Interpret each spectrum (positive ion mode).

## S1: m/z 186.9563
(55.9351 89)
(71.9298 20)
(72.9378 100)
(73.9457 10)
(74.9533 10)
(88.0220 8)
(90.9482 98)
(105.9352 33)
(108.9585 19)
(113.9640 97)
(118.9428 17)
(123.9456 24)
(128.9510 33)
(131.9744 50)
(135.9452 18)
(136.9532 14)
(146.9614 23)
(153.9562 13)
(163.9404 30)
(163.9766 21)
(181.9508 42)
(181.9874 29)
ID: Likely inorganic or metal-containing ion. (p = 0.80). Retention time: 0.4 min.

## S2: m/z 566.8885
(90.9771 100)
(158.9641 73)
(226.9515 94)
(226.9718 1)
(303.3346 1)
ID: Likely inorganic or metal-containing ion. (p = 0.80). Retention time: 0.6 min.

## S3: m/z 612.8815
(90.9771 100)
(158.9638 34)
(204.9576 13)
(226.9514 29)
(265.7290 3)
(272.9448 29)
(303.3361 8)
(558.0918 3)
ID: Likely inorganic or metal-containing ion. (p = 0.80). Retention time: 0.6 min.

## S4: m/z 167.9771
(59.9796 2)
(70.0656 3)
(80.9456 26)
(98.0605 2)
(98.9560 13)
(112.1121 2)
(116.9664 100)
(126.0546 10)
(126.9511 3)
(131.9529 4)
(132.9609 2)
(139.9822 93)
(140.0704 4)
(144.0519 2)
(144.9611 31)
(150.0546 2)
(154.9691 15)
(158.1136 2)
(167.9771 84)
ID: Likely inorganic or metal-containing ion. (p = 0.80). Retention time: 0.4 min.

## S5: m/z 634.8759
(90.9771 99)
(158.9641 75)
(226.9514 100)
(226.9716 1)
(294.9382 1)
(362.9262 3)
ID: Likely inorganic or metal-containing ion. (p = 0.80). Retention time: 0.6 min.

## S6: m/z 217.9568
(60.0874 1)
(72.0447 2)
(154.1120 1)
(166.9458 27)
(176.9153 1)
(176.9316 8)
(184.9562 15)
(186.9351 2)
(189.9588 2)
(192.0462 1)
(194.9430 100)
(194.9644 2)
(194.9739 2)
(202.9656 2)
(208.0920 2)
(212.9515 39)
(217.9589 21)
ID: Likely inorganic or metal-containing ion. (p = 0.80). Retention time: 0.4 min.

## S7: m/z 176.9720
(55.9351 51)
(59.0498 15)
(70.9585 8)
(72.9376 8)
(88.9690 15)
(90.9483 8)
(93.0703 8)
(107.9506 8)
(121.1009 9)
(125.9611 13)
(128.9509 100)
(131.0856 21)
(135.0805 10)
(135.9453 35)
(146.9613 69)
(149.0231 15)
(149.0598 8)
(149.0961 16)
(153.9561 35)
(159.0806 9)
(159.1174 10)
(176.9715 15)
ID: Likely inorganic or metal-containing ion. (p = 0.80). Retention time: 0.4 min.

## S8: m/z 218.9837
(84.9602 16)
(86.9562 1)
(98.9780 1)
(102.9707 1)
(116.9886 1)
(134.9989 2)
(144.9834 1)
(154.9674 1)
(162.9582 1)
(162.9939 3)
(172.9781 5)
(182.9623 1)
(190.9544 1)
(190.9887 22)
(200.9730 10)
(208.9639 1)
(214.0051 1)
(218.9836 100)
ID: Tentative composition C7H4N2NaO3S+. This spectrum alone may not be enough to confirm it. (p = 0.69). Retention time: 0.5 min.
Assigned peaks: 218.9836 = C7H4N2NaO3S+ precursor; 190.9887 = C6H4N2NaO2S+ loss of CO; 162.9939 = C5H4N2NaOS+ loss of C2O2; 134.9989 = C4H4N2NaS+ loss of C3O3

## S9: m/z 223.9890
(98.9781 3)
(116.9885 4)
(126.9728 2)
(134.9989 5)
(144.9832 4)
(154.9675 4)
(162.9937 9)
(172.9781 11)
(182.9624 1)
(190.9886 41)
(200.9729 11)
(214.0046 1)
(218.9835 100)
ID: Likely metal adduct ion. (p = 0.58). Retention time: 0.5 min.

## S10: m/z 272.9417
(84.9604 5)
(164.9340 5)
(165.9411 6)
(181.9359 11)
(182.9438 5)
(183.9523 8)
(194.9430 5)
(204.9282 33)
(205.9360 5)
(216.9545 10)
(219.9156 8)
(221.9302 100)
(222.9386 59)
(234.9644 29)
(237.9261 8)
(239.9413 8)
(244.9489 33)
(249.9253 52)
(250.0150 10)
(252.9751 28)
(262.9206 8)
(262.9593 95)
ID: Likely inorganic or metal-containing ion. (p = 0.80). Retention time: 0.5 min.

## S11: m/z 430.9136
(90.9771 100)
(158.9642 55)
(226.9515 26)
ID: Probably not a sample metabolite as such: salt cluster ion, C6H6O12Na7+. (p = 0.84). Retention time: 0.6 min.

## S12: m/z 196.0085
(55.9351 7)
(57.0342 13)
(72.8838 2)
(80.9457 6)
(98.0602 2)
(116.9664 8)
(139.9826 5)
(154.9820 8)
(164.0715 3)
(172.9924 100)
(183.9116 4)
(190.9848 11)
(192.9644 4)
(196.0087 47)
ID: Likely inorganic or metal-containing ion. (p = 0.80). Retention time: 0.3 min.

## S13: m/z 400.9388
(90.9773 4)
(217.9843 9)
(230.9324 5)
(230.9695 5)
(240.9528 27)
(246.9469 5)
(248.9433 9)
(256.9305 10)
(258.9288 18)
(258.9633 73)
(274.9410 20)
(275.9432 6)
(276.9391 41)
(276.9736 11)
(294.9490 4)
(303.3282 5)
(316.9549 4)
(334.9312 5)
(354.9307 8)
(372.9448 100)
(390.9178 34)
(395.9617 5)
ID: Likely inorganic or metal-containing ion. (p = 0.80). Retention time: 0.5 min.

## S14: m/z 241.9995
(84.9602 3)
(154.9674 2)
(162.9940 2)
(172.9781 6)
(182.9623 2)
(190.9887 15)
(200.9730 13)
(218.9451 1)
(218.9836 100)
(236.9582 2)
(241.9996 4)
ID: Likely inorganic or metal-containing ion. (p = 0.80). Retention time: 0.5 min.

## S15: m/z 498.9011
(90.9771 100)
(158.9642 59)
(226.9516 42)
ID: Probably not a sample metabolite as such: salt cluster ion, C7H3O10F6Na6+. (p = 0.96). Retention time: 0.6 min.

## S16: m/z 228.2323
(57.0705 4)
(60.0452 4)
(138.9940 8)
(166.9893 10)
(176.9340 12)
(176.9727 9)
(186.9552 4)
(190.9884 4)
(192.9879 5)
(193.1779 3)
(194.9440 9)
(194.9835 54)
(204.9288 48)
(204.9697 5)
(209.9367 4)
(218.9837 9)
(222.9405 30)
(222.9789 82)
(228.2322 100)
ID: Tentative composition C14H30NO+. This spectrum alone may not be enough to confirm it. Much of the strong signal is not assigned to this ion. Retention time: 0.5 min.

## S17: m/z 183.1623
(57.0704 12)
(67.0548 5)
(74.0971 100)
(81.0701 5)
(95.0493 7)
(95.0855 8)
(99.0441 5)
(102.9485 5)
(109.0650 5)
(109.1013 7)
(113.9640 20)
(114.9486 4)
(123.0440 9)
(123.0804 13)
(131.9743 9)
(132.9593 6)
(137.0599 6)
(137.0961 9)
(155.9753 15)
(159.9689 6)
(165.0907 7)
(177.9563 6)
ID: Small ions: 109.1013 C8H13+, 74.0971 C4H12N+. Formula: undetermined. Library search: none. Retention time: 0.4 min.

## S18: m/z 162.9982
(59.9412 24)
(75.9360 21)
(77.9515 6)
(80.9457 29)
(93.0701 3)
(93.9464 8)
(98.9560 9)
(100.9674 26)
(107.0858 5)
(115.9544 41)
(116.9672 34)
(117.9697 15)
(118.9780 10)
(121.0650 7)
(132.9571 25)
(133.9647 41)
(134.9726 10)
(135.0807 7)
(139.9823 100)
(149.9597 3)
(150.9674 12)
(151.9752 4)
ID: Likely inorganic or metal-containing ion. (p = 0.80). Retention time: 0.5 min.

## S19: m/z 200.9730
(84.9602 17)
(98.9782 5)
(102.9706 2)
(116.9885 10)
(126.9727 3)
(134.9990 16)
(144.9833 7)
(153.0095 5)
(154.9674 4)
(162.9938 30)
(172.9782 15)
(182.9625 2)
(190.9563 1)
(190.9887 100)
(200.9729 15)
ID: Probably not a sample metabolite as such: calcium adduct ion, CaC8H3NO3+. (p = 0.93). Retention time: 0.5 min.

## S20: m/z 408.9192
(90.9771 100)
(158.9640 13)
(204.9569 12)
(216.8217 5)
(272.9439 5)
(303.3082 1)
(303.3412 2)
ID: Likely inorganic or metal-containing ion. (p = 0.80). Retention time: 0.6 min.

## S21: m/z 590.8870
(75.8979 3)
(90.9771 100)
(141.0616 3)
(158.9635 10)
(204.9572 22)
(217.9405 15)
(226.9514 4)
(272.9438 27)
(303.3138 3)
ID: Likely inorganic or metal-containing ion. (p = 0.80). Retention time: 0.6 min.

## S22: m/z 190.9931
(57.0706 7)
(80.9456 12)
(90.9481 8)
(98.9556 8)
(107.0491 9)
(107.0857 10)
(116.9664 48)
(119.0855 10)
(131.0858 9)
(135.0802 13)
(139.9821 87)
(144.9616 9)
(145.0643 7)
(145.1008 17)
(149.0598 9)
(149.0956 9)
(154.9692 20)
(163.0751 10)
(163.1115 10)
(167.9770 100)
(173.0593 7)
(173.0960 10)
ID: Likely inorganic or metal-containing ion. (p = 0.80). Retention time: 0.5 min.

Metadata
Source given for the study: environmental samples
Instrument: Q Exactive HF
Preparation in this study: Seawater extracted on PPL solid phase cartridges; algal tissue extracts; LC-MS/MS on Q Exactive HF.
Sample metadata: extract: PPL solid phase extraction; water position: Mid_water; setting: kelp forest site 2; material: seawater dissolved organic matter
Project: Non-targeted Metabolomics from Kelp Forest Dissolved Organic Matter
